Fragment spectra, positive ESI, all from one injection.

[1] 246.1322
70.0656 (79, C4H8N+ (loss of C7H12O5)), 72.0812 (100, C4H10N+ (loss of C7H10O5)), 74.0604 (11, C3H8NO+ (loss of C8H12O4)), 84.0447 (25, C4H6NO+ (loss of C7H14O4)), 84.0810 (53, C5H10N+ (loss of C6H10O5)), 86.0967 (96, C5H12N+ (loss of C6H8O5)), 101.0712 (22), 107.0606 (19), 118.0864 (34, C5H12NO2+ (loss of C6H8O3)), 120.0810 (12, C8H10N+ (loss of C3H10O5)), 129.0657 (11), 129.1024 (61), 130.0866 (17, C6H12NO2+ (loss of C5H8O3)), 131.0577 (12), 147.0768 (12), 147.1129 (17), 148.0970 (29, C6H14NO3+ (loss of C5H6O2)), 175.1200 (18), 183.1128 (34), 200.1282 (40, C10H18NO3+ (loss of CH2O2)), 229.1106 (17), 246.1334 (23, C11H20NO5+ (precursor))
Result: Likely formula C11H19NO5 ([M+H]+, ion C11H20NO5+). Estimated probability 0.82. tR 0.4 min.

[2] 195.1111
55.0548 (11, C4H7+ (loss of C6H8N2O2)), 56.0500 (27, C3H6N+ (loss of C7H9NO2)), 69.0703 (14, C5H9+ (loss of C5H6N2O2)), 70.0655 (11, C4H8N+ (loss of C6H7NO2)), 72.0812 (32, C4H10N+ (loss of C6H5NO2)), 74.0604 (23, C3H8NO+ (loss of C7H7NO)), 84.0447 (18, C4H6NO+ (loss of C6H9NO)), 84.0810 (77, C5H10N+ (loss of C5H5NO2)), 86.0966 (100, C5H12N+ (loss of C5H3NO2)), 89.0599 (14), 96.0445 (29, C5H6NO+ (loss of C5H9NO)), 101.0599 (19, C5H9O2+ (loss of C5H6N2)), 104.0530 (19), 123.0920 (15, C7H11N2+ (loss of C3H4O2)), 129.1024 (81, C6H13N2O+ (loss of C4H2O)), 130.0865 (26, C6H12NO2+ (loss of C4H3N)), 135.0915 (16, C8H11N2+ (loss of C2H4O2)), 137.1073 (19, C8H13N2+ (loss of C2H2O2)), 147.1130 (22), 151.1232 (59, C9H15N2+ (loss of CO2)), 175.1191 (15), 195.1129 (84, C10H15N2O2+ (precursor))
Result: Likely formula C10H14N2O2 ([M+H]+, ion C10H15N2O2+). Estimated probability 0.83. tR 0.4 min.

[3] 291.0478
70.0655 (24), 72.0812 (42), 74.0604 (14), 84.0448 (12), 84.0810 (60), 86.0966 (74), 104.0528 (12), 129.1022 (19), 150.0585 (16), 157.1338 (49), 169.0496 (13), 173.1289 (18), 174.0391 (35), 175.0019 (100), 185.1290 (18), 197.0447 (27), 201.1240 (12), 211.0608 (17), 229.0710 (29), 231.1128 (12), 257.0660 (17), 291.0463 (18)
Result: Fragments with one fitting formula: 86.0966 C5H12N+, 84.0810 C5H10N+, 84.0448 C4H6NO+, 74.0604 C3H8NO+, 72.0812 C4H10N+, 70.0655 C4H8N+. Commonly read as 86.0966 (leucine or isoleucine immonium), 84.0810 (lysine or pipecolate immonium), 70.0655 (proline immonium), though other structures fit. No confident formula. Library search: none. tR 0.4 min.

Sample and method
Species: Rattus norvegicus
Instrument: Q Exactive
Study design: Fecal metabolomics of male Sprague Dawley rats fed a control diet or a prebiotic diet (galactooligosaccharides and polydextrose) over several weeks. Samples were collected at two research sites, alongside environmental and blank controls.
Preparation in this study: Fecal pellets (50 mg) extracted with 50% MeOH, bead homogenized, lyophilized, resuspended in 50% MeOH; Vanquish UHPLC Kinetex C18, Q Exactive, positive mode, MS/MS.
Sample: material: feces
Data set: ONR RatStudy
